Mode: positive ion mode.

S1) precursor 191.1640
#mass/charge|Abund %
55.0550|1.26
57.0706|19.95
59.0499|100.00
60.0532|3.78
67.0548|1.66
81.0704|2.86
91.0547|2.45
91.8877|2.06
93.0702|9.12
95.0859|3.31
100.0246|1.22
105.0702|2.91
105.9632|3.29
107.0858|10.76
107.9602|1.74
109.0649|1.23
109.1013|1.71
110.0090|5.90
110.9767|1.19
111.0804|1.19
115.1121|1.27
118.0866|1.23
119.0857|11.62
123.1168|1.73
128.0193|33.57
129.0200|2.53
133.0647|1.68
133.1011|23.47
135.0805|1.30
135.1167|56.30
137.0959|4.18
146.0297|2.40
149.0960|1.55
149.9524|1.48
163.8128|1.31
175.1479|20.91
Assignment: Ion C10H23O3+, likely [M+H]+ of C10H22O3; structure open. Retention 3.7 min.

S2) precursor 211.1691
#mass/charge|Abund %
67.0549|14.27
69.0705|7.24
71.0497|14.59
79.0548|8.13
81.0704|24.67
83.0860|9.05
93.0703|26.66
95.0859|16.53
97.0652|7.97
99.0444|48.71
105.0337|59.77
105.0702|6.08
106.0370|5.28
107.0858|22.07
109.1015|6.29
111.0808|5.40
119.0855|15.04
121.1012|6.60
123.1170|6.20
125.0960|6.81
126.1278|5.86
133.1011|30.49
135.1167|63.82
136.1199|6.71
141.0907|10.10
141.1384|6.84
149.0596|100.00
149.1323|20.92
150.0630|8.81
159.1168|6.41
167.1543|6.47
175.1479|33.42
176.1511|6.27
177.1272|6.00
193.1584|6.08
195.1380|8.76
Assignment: Ion C13H23O2+, likely [M+H]+ of C13H22O2; structure open. (p = 0.97). Retention 3.7 min.
Peak formulas, by exact mass: 67.0549: C5H7+; 69.0705: C5H9+; 71.0497: C4H7O+; 79.0548: C6H7+; 81.0704: C6H9+; 83.0860: C6H11+; 93.0703: C7H9+; 95.0859: C7H11+; 97.0652: C6H9O+; 99.0444: C5H7O2+; 105.0702: C8H9+; 107.0858: C8H11+; 109.1015: C8H13+; 111.0808: C7H11O+; 121.1012: C9H13+; 123.1170: C9H15+; 125.0960: C8H13O+; 133.1011: C10H13+; 135.1167: C10H15+; 141.0907: C8H13O2+; 149.1323: C11H17+; 159.1168: C12H15+; 175.1479: C13H19+; 177.1272: C12H17O+; 193.1584: C13H21O+; 195.1380: C12H19O2+

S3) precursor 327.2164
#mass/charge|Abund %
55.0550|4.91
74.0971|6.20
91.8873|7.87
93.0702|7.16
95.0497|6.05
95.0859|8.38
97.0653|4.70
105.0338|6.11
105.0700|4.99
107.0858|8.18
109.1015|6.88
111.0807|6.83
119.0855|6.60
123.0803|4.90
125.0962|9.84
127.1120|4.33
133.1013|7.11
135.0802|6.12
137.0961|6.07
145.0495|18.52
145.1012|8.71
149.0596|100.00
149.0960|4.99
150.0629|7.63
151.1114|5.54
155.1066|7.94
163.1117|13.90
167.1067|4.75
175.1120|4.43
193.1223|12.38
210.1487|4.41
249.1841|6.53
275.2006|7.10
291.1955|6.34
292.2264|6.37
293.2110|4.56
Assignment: Ion formula probably C18H31O5+. (p = 0.78). Retention 3.7 min.
Peak formulas, by exact mass: 55.0550: C4H7+; 93.0702: C7H9+; 95.0497: C6H7O+; 95.0859: C7H11+; 97.0653: C6H9O+; 105.0338: C7H5O+; 105.0700: C8H9+; 107.0858: C8H11+; 109.1015: C8H13+; 111.0807: C7H11O+; 119.0855: C9H11+; 123.0803: C8H11O+; 125.0962: C8H13O+; 127.1120: C8H15O+; 133.1013: C10H13+; 135.0802: C9H11O+; 137.0961: C9H13O+; 145.0495: C6H9O4+; 145.1012: C11H13+; 149.0596: C9H9O2+; 149.0960: C10H13O+; 151.1114: C10H15O+; 155.1066: C9H15O2+; 163.1117: C11H15O+; 167.1067: C10H15O2+; 175.1120: C12H15O+; 193.1223: C12H17O2+; 291.1955: C18H27O3+

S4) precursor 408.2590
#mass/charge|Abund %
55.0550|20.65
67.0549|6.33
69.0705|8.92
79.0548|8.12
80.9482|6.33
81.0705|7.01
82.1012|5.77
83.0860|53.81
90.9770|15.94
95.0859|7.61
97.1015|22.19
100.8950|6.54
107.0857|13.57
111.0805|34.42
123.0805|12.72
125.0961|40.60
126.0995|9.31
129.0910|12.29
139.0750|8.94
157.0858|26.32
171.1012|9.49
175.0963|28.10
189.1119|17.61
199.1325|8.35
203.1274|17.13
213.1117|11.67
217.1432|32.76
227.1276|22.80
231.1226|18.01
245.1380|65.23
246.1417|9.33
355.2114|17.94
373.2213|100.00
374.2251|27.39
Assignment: Ion C19H38NO8+, likely [M+NH4]+ of C19H34O8; structure open. (p = 0.98). Retention 3.7 min.
Peak formulas, by exact mass: 55.0550: C4H7+; 67.0549: C5H7+; 69.0705: C5H9+; 79.0548: C6H7+; 81.0705: C6H9+; 83.0860: C6H11+; 95.0859: C7H11+; 97.1015: C7H13+; 107.0857: C8H11+; 111.0805: C7H11O+; 123.0805: C8H11O+; 125.0961: C8H13O+; 129.0910: C7H13O2+; 139.0750: C8H11O2+; 157.0858: C8H13O3+; 171.1012: C9H15O3+; 175.0963: C8H15O4+; 189.1119: C9H17O4+; 199.1325: C11H19O3+; 203.1274: C10H19O4+; 213.1117: C11H17O4+; 217.1432: C11H21O4+; 231.1226: C11H19O5+; 245.1380: C12H21O5+; 355.2114: C19H31O6+

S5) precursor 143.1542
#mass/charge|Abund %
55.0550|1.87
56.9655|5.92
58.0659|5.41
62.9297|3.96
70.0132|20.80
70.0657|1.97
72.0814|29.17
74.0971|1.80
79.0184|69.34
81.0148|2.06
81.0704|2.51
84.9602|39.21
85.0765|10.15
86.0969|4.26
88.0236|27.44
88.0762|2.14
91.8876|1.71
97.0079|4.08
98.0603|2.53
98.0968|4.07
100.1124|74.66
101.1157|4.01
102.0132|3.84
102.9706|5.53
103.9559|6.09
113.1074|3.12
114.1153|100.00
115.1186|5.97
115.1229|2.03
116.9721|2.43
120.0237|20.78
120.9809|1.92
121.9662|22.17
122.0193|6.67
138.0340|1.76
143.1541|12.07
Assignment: Ion C8H19N2+, likely [M+H]+ of C8H18N2; structure open. (p = 0.81). Retention 3.7 min.
Peak formulas, by exact mass: 58.0659: C3H8N+; 72.0814: C4H10N+; 85.0765: C4H9N2+; 86.0969: C5H12N+; 98.0968: C6H12N+; 100.1124: C6H14N+; 143.1541: C8H19N2+ (precursor)

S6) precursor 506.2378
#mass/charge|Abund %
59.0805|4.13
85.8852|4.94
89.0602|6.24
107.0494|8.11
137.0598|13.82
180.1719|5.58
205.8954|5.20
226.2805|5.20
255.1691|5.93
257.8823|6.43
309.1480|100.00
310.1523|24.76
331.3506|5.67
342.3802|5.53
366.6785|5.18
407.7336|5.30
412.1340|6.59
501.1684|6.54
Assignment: Ion formula probably C26H36NO9+. (p = 0.69). Retention 3.7 min.
Peak formulas, by exact mass: 89.0602: C4H9O2+; 107.0494: C7H7O+; 137.0598: C8H9O2+; 309.1480: C20H21O3+

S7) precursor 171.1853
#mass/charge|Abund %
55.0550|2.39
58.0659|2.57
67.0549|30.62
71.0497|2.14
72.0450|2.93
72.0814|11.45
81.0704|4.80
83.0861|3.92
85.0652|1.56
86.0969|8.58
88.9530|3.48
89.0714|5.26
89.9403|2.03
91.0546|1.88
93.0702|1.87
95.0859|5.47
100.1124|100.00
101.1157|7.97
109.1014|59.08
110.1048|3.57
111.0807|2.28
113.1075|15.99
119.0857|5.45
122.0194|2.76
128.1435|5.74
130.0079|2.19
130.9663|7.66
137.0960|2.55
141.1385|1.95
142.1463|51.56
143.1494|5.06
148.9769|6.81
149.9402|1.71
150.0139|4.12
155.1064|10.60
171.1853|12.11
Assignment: Ion C10H23N2+, likely [M+H]+ of C10H22N2; structure open. (p = 0.84). Retention 3.7 min.
Peak formulas, by exact mass: 67.0549: C5H7+; 72.0814: C4H10N+; 81.0704: C6H9+; 86.0969: C5H12N+; 100.1124: C6H14N+; 113.1075: C6H13N2+; 128.1435: C8H18N+; 171.1853: C10H23N2+ (precursor)

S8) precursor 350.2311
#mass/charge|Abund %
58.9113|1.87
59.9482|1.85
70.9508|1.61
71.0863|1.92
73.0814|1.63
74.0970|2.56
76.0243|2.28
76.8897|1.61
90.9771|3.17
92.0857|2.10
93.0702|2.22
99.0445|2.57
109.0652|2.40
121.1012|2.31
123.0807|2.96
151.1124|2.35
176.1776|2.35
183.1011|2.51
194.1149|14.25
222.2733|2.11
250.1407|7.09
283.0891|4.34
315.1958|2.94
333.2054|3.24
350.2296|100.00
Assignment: Ion formula probably C18H33NNaO4+. A better scan would help confirm this. (p = 0.78). Retention 3.7 min.
Peak formulas, by exact mass: 71.0863: C5H11+; 74.0970: C4H12N+; 93.0702: C7H9+; 99.0445: C5H7O2+; 109.0652: C7H9O+; 121.1012: C9H13+; 123.0807: C8H11O+; 151.1124: C10H15O+; 183.1011: C10H15O3+; 194.1149: C9H17NNaO2+; 250.1407: C12H21NNaO3+; 350.2296: C18H33NNaO4+ (precursor)

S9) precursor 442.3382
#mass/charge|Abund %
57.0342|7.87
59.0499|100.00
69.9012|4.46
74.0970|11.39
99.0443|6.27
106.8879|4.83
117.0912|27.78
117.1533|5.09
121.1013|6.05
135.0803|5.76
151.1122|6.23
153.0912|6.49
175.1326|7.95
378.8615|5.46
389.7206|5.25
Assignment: [M+NH4]+ of C21H44O8, probably PPG (7), CC(O)COC(C)COC(C)COC(C)COC(C)COC(C)COC(C)CO. (p = 0.82). Retention 3.7 min.
Ranked candidates for C21H44O8 [M+NH4]+: PPG (7), CC(O)COC(C)COC(C)COC(C)COC(C)COC(C)COC(C)CO: 0.82; none of these: 0.18
Peak formulas, by exact mass: 57.0342: C3H5O+; 59.0499: C3H7O+; 99.0443: C5H7O2+; 117.0912: C6H13O2+; 121.1013: C9H13+; 135.0803: C9H11O+; 151.1122: C10H15O+; 153.0912: C9H13O2+; 175.1326: C9H19O3+

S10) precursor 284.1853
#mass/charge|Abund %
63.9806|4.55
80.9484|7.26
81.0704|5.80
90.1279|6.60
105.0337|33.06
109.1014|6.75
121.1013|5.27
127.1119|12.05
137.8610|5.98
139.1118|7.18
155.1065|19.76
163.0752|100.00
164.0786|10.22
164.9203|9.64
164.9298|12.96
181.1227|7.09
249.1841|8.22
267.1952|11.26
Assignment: Ion C15H26NO4+, likely [M+NH4]+ of C15H22O4; structure open. Some main peaks are unassigned, so the spectrum may be mixed. Retention 3.7 min.

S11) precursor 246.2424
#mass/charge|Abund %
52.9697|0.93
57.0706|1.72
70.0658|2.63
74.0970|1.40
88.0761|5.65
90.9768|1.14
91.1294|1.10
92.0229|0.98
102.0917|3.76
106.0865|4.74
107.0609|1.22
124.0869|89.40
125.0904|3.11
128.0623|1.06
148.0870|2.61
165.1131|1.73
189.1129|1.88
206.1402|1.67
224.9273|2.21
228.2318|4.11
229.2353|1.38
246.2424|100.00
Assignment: Composition C14H32NO2+; not identified further. Retention 3.7 min.

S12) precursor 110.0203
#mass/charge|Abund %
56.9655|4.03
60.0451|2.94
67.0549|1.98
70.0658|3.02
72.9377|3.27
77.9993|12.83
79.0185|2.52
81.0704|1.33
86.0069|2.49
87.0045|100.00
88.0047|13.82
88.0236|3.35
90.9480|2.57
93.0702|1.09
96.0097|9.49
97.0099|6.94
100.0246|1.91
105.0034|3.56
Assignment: Reads as magnesium adduct ion (MgC2H4N3O+). A better scan would help confirm this. (p = 0.89). Retention 3.7 min.

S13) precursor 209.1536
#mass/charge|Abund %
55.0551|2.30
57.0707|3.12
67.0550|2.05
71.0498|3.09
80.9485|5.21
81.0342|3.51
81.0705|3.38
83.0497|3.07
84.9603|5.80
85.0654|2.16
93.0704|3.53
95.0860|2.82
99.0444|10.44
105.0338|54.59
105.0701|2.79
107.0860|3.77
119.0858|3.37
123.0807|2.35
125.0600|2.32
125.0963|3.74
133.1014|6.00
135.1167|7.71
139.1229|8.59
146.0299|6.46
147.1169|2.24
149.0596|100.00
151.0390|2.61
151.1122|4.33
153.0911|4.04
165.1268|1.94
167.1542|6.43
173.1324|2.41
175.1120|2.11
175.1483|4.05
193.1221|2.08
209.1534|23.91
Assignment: Ion formula probably C13H21O2+. Some main peaks are unassigned, so the spectrum may be mixed. Retention 3.8 min.

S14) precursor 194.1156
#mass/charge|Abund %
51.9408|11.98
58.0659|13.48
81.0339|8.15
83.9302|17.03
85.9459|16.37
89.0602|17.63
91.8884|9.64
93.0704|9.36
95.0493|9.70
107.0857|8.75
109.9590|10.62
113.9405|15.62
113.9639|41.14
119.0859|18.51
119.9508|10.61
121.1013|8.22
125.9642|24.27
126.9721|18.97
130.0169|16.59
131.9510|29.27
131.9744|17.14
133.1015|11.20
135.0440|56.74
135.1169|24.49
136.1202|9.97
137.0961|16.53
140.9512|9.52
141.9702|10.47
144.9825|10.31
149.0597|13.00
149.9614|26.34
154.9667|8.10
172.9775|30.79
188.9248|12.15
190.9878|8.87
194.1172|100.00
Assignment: Reads as inorganic or metal-containing ion. A better scan would help confirm this. (p = 0.78). Retention 3.8 min.

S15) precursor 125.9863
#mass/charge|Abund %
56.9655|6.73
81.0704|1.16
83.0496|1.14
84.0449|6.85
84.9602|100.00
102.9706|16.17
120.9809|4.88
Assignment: Reads as calcium adduct ion (CaC3H4NO2+). (p = 0.65). Retention 3.8 min.

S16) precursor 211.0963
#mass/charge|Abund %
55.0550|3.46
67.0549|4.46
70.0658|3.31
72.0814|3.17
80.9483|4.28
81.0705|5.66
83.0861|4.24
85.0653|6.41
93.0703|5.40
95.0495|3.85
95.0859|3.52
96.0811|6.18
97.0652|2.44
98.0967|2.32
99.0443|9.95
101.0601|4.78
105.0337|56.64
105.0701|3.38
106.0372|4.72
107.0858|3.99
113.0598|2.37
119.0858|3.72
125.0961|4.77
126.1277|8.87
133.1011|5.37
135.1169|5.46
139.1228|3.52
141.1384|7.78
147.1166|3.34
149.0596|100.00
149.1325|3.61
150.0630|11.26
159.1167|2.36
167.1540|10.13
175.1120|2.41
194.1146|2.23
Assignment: Ion C11H15O4+, likely [M+H]+ of C11H14O4; structure open. (p = 0.83). Retention 3.8 min.
Ranked candidates for C11H14O4 [M+H]+: 2-(2-Hydroxyethoxy)ethyl benzoate, O=C(OCCOCCO)c1ccccc1: 0.21; none of these: 0.79
Peak formulas, by exact mass: 67.0549: C5H7+; 81.0705: C6H9+; 83.0861: C6H11+; 85.0653: C5H9O+; 93.0703: C7H9+; 99.0443: C5H7O2+; 101.0601: C5H9O2+; 105.0337: C7H5O+; 125.0961: C8H13O+; 133.1011: C10H13+; 149.0596: C9H9O2+

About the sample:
Sample origin: Homo sapiens
MS platform: Q Exactive
Study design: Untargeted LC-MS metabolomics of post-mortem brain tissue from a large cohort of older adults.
Run details: material: brain tissue
Dataset: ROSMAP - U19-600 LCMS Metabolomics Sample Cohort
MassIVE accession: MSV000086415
